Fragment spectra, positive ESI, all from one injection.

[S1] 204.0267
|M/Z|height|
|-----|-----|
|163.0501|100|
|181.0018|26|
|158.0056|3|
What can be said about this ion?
Reads as inorganic or metal-containing ion. A better scan would help confirm this. Estimated probability 0.78. Eluted at 162 s. CE 35.

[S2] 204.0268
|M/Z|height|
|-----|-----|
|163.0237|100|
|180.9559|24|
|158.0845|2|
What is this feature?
Reads as inorganic or metal-containing ion. A better scan would help confirm this. Estimated probability 0.78. Eluted at 164 s. CE 35.

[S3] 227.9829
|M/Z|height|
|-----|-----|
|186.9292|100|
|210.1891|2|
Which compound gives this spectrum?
Reads as inorganic or metal-containing ion. Estimated probability 0.65. Eluted at 165 s. CE 35.

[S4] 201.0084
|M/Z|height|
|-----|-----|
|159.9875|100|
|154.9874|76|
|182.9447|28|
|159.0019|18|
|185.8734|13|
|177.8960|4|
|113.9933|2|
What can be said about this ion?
Reads as inorganic or metal-containing ion. A better scan would help confirm this. Estimated probability 0.78. Eluted at 165 s. CE 35.

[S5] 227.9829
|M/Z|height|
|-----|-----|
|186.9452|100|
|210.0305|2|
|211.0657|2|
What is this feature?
Reads as inorganic or metal-containing ion. Estimated probability 0.65. Eluted at 167 s. CE 35.

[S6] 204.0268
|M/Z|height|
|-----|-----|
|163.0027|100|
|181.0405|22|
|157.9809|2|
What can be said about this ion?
Reads as inorganic or metal-containing ion. A better scan would help confirm this. Estimated probability 0.78. Eluted at 167 s. CE 35.

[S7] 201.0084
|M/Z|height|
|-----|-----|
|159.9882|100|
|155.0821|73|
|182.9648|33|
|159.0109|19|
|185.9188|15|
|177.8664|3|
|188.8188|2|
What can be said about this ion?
Reads as inorganic or metal-containing ion. A better scan would help confirm this. Estimated probability 0.78. The spectrum may be mixed. Eluted at 168 s. CE 35.

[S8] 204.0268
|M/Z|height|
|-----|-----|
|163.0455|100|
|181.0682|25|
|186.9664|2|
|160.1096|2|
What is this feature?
Reads as inorganic or metal-containing ion. A better scan would help confirm this. Estimated probability 0.78. Eluted at 170 s. CE 35.

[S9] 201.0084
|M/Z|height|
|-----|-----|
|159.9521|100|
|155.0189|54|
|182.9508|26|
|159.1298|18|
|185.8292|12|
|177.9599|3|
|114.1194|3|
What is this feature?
Reads as inorganic or metal-containing ion. A better scan would help confirm this. Estimated probability 0.78. The spectrum may be mixed. Eluted at 171 s. CE 35.

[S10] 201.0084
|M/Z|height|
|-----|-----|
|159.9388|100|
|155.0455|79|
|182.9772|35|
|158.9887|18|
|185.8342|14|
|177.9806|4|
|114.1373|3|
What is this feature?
Reads as inorganic or metal-containing ion. Estimated probability 0.80. Eluted at 173 s. CE 35.

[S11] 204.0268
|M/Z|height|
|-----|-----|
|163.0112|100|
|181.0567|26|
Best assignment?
Reads as inorganic or metal-containing ion. A better scan would help confirm this. Estimated probability 0.78. Eluted at 175 s. CE 35.

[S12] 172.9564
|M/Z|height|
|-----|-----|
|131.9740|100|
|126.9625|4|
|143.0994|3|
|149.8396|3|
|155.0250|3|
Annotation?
Reads as inorganic or metal-containing ion. Estimated probability 0.65. Eluted at 176 s. CE 35.

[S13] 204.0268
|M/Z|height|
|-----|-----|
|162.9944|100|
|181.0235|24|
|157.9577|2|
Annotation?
Reads as inorganic or metal-containing ion. A better scan would help confirm this. Estimated probability 0.78. Eluted at 177 s. CE 35.

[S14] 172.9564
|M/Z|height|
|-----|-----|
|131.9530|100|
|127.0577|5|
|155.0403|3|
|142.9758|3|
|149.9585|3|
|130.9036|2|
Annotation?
Reads as inorganic or metal-containing ion. Estimated probability 0.65. The spectrum may be mixed. Eluted at 178 s. CE 35.

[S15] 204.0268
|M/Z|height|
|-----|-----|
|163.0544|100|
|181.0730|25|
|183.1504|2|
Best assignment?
Reads as inorganic or metal-containing ion. A better scan would help confirm this. Estimated probability 0.78. Eluted at 180 s. CE 35.

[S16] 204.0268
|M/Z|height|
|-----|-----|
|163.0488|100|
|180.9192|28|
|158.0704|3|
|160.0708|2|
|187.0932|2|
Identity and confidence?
Reads as inorganic or metal-containing ion. A better scan would help confirm this. Estimated probability 0.78. Eluted at 182 s. CE 35.

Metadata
Listed for the study as a whole: Physcomitrium patens, blank sample
Instrument: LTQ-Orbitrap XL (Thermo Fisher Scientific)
Run details: tissue: gametophore; strain: Gransden; organism: Physcomitrium patens; treatment: 34S treatment
Dataset: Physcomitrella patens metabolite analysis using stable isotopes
